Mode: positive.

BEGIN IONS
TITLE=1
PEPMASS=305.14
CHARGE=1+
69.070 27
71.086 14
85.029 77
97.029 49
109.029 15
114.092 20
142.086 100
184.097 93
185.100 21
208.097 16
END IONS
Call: By mass alone: 114.092 C6H12NO+, 109.029 C6H5O2+, 97.029 C5H5O2+, 85.029 C4H5O2+, 71.086 C5H11+, 69.070 C5H9+. Eluted at 81 s.

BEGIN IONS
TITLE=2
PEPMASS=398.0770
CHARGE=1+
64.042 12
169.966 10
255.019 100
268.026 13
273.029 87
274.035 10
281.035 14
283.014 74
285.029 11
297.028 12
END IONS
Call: Likely iron adduct ion: FeC15H22N2O7+. Eluted at 82 s.

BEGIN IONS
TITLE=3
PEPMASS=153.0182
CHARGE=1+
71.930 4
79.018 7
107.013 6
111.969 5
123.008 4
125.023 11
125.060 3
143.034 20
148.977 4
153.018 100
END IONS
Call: By mass alone: 125.023 C6H5O3+, 79.018 C5H3O+. Eluted at 82 s.

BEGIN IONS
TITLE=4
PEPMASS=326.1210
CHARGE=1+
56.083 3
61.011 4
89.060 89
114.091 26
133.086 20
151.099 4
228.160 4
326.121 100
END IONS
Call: By mass alone: 133.086 C6H13O3+, 114.091 C6H12NO+, 89.060 C4H9O2+. Eluted at 83 s.

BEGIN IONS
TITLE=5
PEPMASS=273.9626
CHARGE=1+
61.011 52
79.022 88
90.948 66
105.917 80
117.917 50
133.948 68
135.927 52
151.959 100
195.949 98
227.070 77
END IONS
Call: Likely inorganic or metal-containing ion. Eluted at 85 s.

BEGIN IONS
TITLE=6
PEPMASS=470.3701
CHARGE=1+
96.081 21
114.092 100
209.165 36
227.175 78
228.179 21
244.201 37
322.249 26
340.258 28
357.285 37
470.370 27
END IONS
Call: By mass alone: 114.092 C6H12NO+, 96.081 C6H10N+. Eluted at 85 s.

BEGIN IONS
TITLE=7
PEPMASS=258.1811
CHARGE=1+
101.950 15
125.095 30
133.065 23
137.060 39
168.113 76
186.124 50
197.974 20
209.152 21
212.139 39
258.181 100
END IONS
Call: By mass alone: 168.113 C8H14N3O+. Eluted at 85 s.

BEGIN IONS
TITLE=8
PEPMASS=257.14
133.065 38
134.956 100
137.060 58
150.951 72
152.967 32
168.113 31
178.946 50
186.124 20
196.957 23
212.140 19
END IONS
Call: No confident match or formula. Eluted at 86 s.

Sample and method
Source: Euphorbiaceae
Instrument: Q-Exactive Plus
Preparation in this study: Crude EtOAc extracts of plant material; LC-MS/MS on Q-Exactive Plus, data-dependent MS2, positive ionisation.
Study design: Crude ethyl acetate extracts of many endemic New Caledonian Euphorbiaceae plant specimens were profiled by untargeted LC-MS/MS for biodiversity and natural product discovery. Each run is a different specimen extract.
Material: plant crude extract
Extract: ethyl acetate
Setting: New Caledonia
Method: Q-Exactive Plus, ddMS2, positive mode
Dataset: New Caledonian Euphorbiaceae part2
